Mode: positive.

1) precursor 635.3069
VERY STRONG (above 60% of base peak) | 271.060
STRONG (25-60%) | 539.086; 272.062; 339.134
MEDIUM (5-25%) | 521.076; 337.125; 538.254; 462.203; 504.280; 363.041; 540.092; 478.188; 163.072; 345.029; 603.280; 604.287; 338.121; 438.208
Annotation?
Ion C34H43N4O8+, likely [M+H]+ of C34H42N4O8; structure open. A better scan would help confirm this. RT 4.5 min.
Candidates for C34H42N4O8 [M+H]+, with the chance of each: CCC1=C(C)C(Cc2[nH]c(C3c4[nH]c(CC5NC(=O)C(C)=C5CCO)c(C)c4C(=O)C3C(=O)OC)c(CCC(=O)O)c2C)NC1=O (in silico) (17%); not listed (83%)
Fragment ions: m/z 603.280 C33H39N4O7+ loss of CH4O; m/z 538.254 C29H36N3O7+ loss of C5H7NO; m/z 478.188 C27H28NO7+; m/z 462.203 C26H28N3O5+; m/z 438.208 C29H28NO3+; m/z 339.134 C19H19N2O4+; m/z 337.125 C24H17O2+; m/z 271.060 C15H11O5+; m/z 163.072 C5H11N2O4+

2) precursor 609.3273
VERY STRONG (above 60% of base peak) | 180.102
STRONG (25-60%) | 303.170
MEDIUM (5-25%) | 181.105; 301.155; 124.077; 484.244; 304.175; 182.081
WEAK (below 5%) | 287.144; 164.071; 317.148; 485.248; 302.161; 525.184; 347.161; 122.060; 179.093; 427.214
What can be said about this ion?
Ion C33H45N4O7+, likely [M+H]+ of C33H44N4O7; structure open. RT 4.6 min.
Candidates for C33H44N4O7 [M+H]+, with the chance of each: CCC1=C(C)C(Cc2[nH]c(Cc3[nH]c(CC4NC(=O)C(C)=C4CCO)c(C)c3CCC(=O)O)c(CCC(=O)O)c2C)NC1=O (30%); CC=C1C(=O)NC(Cc2[nH]c(Cc3[nH]c(=CC4NC(=O)C(C)C4CC)c(=CO)c3CCC(=O)O)c(CCC(=O)O)c2C)C1C (4%); CCC1C(=O)NC(Cc2[nH]c(Cc3[nH]c(C=C4NC(=O)C(C)C4CC)c(C)c3CCC(=O)O)c(CCC(=O)O)c2C)C1=CO (4%); not listed (62%)
Fragment ions: m/z 484.244 C26H34N3O6+; m/z 303.170 C17H23N2O3+; m/z 301.155 C17H21N2O3+; m/z 287.144 C21H19O+; m/z 182.081 C9H12NO3+; m/z 180.102 C10H14NO2+; m/z 164.071 C9H10NO2+; m/z 124.077 C7H10NO+

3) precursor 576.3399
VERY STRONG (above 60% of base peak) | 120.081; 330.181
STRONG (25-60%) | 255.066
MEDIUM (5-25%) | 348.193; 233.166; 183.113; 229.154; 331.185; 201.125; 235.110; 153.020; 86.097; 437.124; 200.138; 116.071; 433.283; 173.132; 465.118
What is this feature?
Ion C29H46N5O7+, likely [M+H]+ of C29H45N5O7; structure open. A better scan would help confirm this. RT 4.1 min.
Fragment ions: m/z 433.283 C23H37N4O4+; m/z 348.193 C18H26N3O4+; m/z 330.181 C18H24N3O3+; m/z 255.066 C15H11O4+; m/z 235.110 C15H13N3+•; m/z 233.166 C14H21N2O+; m/z 229.154 C11H21N2O3+; m/z 183.113 C9H15N2O2+; m/z 120.081 C8H10N+; m/z 116.071 C5H10NO2+; m/z 86.097 C5H12N+

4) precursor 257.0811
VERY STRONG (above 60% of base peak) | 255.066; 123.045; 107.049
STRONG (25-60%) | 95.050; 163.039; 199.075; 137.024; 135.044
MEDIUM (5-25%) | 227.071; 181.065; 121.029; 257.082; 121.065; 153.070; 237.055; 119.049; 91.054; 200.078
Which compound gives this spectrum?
Likely Dihydrodaidzein, O=C1c2ccc(O)cc2OCC1c1ccc(O)cc1 (C15H12O4, [M+H]+). Likely class: Isoflavonoids. RT 4.1 min.
Candidates for C15H12O4 [M+H]+, with the chance of each: Dihydrodaidzein, O=C1c2ccc(O)cc2OCC1c1ccc(O)cc1 (78%); isoliquiritigenin, O=C(C=Cc1ccc(O)cc1)c1ccc(O)cc1O (4%); 5-hydroxy-3-(4-hydroxyphenyl)-2,3-dihydrochromen-4-one, O=C1c2c(O)cccc2OCC1c1ccc(O)cc1 (3%); not listed (15%)
Fragment ions: m/z 257.082 C15H13O4+ (precursor); m/z 227.071 C14H11O3+ loss of CH2O; m/z 199.075 C13H11O2+ loss of C2H2O2; m/z 181.065 C13H9O+ loss of C2H4O3; m/z 163.039 C9H7O3+ (*C1COc2cc(O)ccc2C1=O); m/z 153.070 C12H9+; m/z 137.024 C7H5O3+; m/z 135.044 C8H7O2+; m/z 123.045 C7H7O2+; m/z 121.065 C8H9O+; m/z 121.029 C7H5O2+; m/z 119.049 C8H7O+; m/z 107.049 C7H7O+; m/z 95.050 C6H7O+ (*c1ccc(O)cc1); m/z 91.054 C7H7+ benzyl/tropylium

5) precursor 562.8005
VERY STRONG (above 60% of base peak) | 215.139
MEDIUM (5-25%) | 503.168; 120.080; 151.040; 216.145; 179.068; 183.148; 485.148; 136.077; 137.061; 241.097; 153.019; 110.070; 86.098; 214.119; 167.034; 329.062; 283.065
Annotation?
Fragments with one fitting formula: 120.080 C8H10N+. RT 3.9 min.

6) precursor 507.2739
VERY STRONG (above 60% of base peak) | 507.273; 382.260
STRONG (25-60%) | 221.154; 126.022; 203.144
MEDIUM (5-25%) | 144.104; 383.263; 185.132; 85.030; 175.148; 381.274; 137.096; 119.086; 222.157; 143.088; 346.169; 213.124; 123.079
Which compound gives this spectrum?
Best ion formula, uncertain: C23H43N2O8S+. RT 4.2 min.
Fragment ions: m/z 507.273 C23H43N2O8S+ (precursor); m/z 382.260 C21H36NO5+; m/z 381.274 C21H37N2O4+; m/z 346.169 C16H28NO5S+; m/z 221.154 C14H21O2+; m/z 213.124 C10H17N2O3+; m/z 203.144 C14H19O+; m/z 185.132 C14H17+; m/z 175.148 C13H19+; m/z 137.096 C9H13O+; m/z 126.022 C2H8NO3S+; m/z 119.086 C9H11+

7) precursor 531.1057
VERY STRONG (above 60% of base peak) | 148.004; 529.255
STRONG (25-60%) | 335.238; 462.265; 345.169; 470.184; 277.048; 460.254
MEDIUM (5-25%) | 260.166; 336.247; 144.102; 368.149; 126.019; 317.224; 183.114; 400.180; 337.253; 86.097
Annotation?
Fragments with one fitting formula: 126.019 C5H4NO3+, 86.097 C5H12N+. RT 4.1 min.

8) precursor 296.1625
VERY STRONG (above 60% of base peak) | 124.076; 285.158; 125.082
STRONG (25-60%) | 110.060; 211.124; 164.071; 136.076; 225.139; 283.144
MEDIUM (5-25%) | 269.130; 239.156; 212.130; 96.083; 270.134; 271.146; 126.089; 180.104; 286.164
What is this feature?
Fragments with one fitting formula: 136.076 C8H10NO+, 125.082 C5H9N4+, 124.076 C7H10NO+, 110.060 C6H8NO+. RT 4.3 min.

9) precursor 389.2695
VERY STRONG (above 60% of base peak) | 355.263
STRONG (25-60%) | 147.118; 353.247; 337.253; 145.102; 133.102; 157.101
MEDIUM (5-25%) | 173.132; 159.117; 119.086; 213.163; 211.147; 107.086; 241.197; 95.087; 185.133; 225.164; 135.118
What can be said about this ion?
The ion is C24H37O4+. Likely class: Steroids and steroid derivatives. RT 4.4 min.
Fragment ions: m/z 353.247 C24H33O2+ loss of 2 H2O; m/z 241.197 C18H25+; m/z 225.164 C17H21+; m/z 185.133 C14H17+; m/z 159.117 C12H15+; m/z 157.101 C12H13+; m/z 147.118 C11H15+; m/z 145.102 C11H13+; m/z 135.118 C10H15+; m/z 133.102 C10H13+; m/z 119.086 C9H11+; m/z 107.086 C8H11+

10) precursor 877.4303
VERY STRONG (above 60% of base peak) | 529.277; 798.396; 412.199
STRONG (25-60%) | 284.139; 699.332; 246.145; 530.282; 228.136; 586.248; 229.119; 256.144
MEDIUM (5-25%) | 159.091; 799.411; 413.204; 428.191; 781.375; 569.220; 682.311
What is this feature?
Fragments with one fitting formula: 159.091 C10H11N2+. RT 4.3 min.

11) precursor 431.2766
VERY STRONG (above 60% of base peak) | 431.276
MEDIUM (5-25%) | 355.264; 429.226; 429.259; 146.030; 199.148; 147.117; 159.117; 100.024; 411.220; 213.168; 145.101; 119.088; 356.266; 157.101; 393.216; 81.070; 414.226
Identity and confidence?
The ion is C24H40NaO5+. RT 4.8 min.

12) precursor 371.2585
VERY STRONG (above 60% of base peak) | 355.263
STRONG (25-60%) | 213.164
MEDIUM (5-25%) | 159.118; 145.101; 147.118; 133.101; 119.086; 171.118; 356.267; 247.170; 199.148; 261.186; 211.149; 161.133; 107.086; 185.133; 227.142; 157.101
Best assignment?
The ion is C24H35O3+. RT 4.7 min.
Fragment ions: m/z 261.186 C17H25O2+; m/z 247.170 C16H23O2+; m/z 213.164 C16H21+; m/z 211.149 C16H19+; m/z 199.148 C15H19+; m/z 185.133 C14H17+; m/z 171.118 C13H15+; m/z 161.133 C12H17+; m/z 159.118 C12H15+; m/z 157.101 C12H13+; m/z 147.118 C11H15+; m/z 145.101 C11H13+; m/z 133.101 C10H13+; m/z 119.086 C9H11+; m/z 107.086 C8H11+

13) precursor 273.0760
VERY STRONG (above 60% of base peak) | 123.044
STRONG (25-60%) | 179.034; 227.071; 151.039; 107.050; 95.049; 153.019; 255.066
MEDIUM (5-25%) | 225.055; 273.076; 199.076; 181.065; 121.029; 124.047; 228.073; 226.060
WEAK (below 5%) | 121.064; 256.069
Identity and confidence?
[M+H]+ of C15H12O5; best candidate, uncertain: BIDD:ER0071, O=C1c2c(O)cc(O)cc2OCC1c1ccc(O)cc1. RT 4.4 min.
Candidates for C15H12O5 [M+H]+, with the chance of each: BIDD:ER0071, O=C1c2c(O)cc(O)cc2OCC1c1ccc(O)cc1 (52%); 6-Hydroxydihydrodaidzein, O=C1c2cc(O)c(O)cc2OCC1c1ccc(O)cc1 (18%); 8-Hydroxydihydrodaidzein, O=C1c2ccc(O)c(O)c2OCC1c1ccc(O)cc1 (5%); 7,8-dihydroxy-3-(4-hydroxyphenyl)-3,4-dihydrochromen-2-one, O=C1Oc2c(ccc(O)c2O)CC1c1ccc(O)cc1 (4%); not listed (21%)
Fragment ions: m/z 273.076 C15H13O5+ (precursor); m/z 255.066 C15H11O4+ loss of H2O; m/z 227.071 C14H11O3+ loss of CH2O2; m/z 225.055 C14H9O3+ loss of CH4O2; m/z 199.076 C13H11O2+ loss of C2H2O3; m/z 181.065 C13H9O+ loss of C2H4O4; m/z 179.034 C9H7O4+ loss of C6H6O; m/z 153.019 C7H5O4+; m/z 151.039 C8H7O3+; m/z 123.044 C7H7O2+; m/z 121.029 C7H5O2+; m/z 107.050 C7H7O+; m/z 95.049 C6H7O+

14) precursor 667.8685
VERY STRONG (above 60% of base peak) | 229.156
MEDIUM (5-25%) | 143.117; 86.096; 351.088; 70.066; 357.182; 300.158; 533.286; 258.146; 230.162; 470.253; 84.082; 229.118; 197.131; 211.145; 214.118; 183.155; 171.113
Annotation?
Fragments with one fitting formula: 86.096 C5H12N+, 84.082 C5H10N+, 70.066 C4H8N+. RT 4.3 min.

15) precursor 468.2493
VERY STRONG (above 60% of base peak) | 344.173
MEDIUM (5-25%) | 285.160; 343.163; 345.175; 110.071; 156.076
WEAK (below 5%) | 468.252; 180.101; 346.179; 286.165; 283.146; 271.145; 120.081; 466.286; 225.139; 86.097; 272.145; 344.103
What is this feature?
Best ion formula, uncertain: C26H34N3O5+. May be an in-source fragment. RT 4.0 min.
Fragment ions: m/z 468.252 C26H34N3O5+ (precursor); m/z 344.173 C19H24N2O4+•; m/z 285.160 C17H21N2O2+; m/z 180.101 C10H14NO2+; m/z 156.076 C6H10N3O2+; m/z 110.071 C5H8N3+

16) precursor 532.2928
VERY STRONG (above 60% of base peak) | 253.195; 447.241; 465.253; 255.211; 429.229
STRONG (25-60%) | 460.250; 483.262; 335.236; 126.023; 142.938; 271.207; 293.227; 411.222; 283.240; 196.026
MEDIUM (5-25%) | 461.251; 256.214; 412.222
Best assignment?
Ion C26H46NO8S+, likely [M+H]+ of C26H45NO8S; structure open. A better scan would help confirm this. RT 4.4 min.
Candidates for C26H45NO8S [M+H]+, with the chance of each: CC(CC(O)C(=O)NCCS(=O)(=O)O)C1CCC2C3C(O)CC4CC(O)CCC4(C)C3CC(O)C12C (32%); CC(CC(O)C(=O)NCCS(=O)(=O)O)C1CC(O)C2C3C(O)CC4CC(O)CCC4(C)C3CCC12C (5%); not listed (63%)
Fragment ions: m/z 465.253 C22H41O8S+ loss of C4H5N; m/z 447.241 C22H39O7S+ loss of C4H7NO; m/z 411.222 C22H35O5S+; m/z 271.207 C19H27O+; m/z 255.211 C19H27+; m/z 253.195 C19H25+; m/z 126.023 C2H8NO3S+

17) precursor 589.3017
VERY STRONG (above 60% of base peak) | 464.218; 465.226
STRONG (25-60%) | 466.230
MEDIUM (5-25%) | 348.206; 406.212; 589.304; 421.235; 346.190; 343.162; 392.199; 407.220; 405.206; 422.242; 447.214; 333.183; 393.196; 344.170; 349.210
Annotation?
Ion C33H41N4O6+, likely [M+H]+ of C33H40N4O6; structure open. RT 4.8 min.
Candidates for C33H40N4O6 [M+H]+, with the chance of each: CC=C1C(=CC2=NC(=Cc3[nH]c(CC4NC(=O)C(CC)=C4C)c(C)c3CCC(=O)O)C(CCC(=O)O)=C2C)NC(=O)C1C (in silico) (13%); not listed (87%)
Fragment ions: m/z 589.304 C33H41N4O6+ (precursor); m/z 464.218 C26H30N3O5+; m/z 421.235 C22H33N2O6+; m/z 407.220 C21H31N2O6+; m/z 405.206 C26H29O4+; m/z 393.196 C27H25N2O+; m/z 348.206 C22H26N3O+; m/z 346.190 C19H26N2O4+•; m/z 343.162 C14H23N4O6+; m/z 333.183 C18H25N2O4+

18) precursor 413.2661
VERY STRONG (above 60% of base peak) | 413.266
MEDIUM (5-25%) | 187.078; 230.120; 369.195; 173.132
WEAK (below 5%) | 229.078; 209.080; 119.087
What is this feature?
Best ion formula, uncertain: C24H38NaO4+. A better scan would help confirm this. RT 4.9 min.

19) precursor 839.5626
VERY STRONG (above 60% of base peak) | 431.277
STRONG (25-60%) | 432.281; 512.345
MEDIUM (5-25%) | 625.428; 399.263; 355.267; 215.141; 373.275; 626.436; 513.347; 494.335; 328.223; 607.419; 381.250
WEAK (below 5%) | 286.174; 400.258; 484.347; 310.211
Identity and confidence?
Best ion formula, uncertain: C48H80NaO10+. RT 4.5 min.
Fragment ions: m/z 625.428 C33H62NaO9+; m/z 431.277 C24H40NaO5+; m/z 381.250 C18H37O8+; m/z 373.275 C24H37O3+; m/z 215.141 C13H20NaO+

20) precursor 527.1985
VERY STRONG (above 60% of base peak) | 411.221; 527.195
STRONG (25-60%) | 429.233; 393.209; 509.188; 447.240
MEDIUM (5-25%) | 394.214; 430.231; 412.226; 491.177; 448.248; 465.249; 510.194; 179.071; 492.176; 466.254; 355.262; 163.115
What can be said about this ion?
Losses from the precursor: H2O to 509.188, 2 H2O to 491.177. Candidate ion formulas, none certain: C25H36ClN2O6S+ (83% of fragment height). RT 4.9 min.

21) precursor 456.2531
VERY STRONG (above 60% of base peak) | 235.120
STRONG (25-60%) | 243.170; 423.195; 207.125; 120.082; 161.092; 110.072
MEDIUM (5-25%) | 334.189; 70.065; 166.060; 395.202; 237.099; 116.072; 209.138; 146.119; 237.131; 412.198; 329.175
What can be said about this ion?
Fragments with one fitting formula: 161.092 C6H13N2O3+, 146.119 C7H16NO2+, 120.082 C8H10N+, 70.065 C4H8N+. RT 4.0 min.

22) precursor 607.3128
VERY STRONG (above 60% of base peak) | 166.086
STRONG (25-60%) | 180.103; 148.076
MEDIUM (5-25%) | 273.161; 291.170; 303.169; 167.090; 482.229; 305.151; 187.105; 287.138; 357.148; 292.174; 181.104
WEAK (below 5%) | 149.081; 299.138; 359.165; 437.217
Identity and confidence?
Ion C33H43N4O7+, likely [M+H]+ of C33H42N4O7; structure open. RT 4.9 min.
Fragment ions: m/z 482.229 C26H32N3O6+; m/z 305.151 C16H21N2O4+; m/z 299.138 C17H19N2O3+; m/z 291.170 C16H23N2O3+; m/z 273.161 C16H21N2O2+; m/z 180.103 C10H14NO2+; m/z 166.086 C9H12NO2+; m/z 148.076 C9H10NO+

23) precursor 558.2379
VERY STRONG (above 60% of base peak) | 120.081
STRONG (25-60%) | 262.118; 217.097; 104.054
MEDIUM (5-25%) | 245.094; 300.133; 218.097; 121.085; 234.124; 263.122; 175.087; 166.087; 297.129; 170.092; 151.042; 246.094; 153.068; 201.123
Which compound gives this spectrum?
Likely CSCCC(NC(=O)C(CC(N)=O)NC(=O)C(N)Cc1ccccc1)C(=O)NC(Cc1ccccc1)C(=O)O or a close isomer (C27H35N5O6S, [M+H]+). RT 3.9 min.
Candidates for C27H35N5O6S [M+H]+, with the chance of each: CSCCC(NC(=O)C(CC(N)=O)NC(=O)C(N)Cc1ccccc1)C(=O)NC(Cc1ccccc1)C(=O)O (73%); not listed (27%)
Fragment ions: m/z 300.133 C8H22N5O5S+; m/z 297.129 C22H17O+; m/z 262.118 C13H16N3O3+; m/z 245.094 C13H13N2O3+; m/z 234.124 C12H16N3O2+; m/z 217.097 C12H13N2O2+; m/z 201.123 C9H17N2O3+; m/z 175.087 C10H11N2O+; m/z 166.087 C9H12NO2+; m/z 120.081 C8H10N+; m/z 104.054 C4H10NS+

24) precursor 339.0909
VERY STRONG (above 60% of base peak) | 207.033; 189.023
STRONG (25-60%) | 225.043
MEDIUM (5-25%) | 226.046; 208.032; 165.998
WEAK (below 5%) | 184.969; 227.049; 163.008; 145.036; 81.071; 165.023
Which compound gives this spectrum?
Likely siloxane background ion. RT 4.2 min.

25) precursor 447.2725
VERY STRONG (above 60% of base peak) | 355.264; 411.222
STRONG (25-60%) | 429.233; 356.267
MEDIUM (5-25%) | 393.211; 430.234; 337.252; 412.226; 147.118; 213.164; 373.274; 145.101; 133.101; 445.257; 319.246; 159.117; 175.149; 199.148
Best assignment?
Best ion formula, uncertain: C24H40NaO6+. This ion alone may not settle the call. RT 4.7 min.

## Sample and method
Source: Acinonyx jubatus
Acquired on: maXis
Study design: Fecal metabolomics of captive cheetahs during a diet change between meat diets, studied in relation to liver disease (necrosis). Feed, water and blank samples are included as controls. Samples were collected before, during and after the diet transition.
Method: C18 positive ESI maXis
Material: feces
Health: unhealthy
Treatment: original diet (Special Beef)
Data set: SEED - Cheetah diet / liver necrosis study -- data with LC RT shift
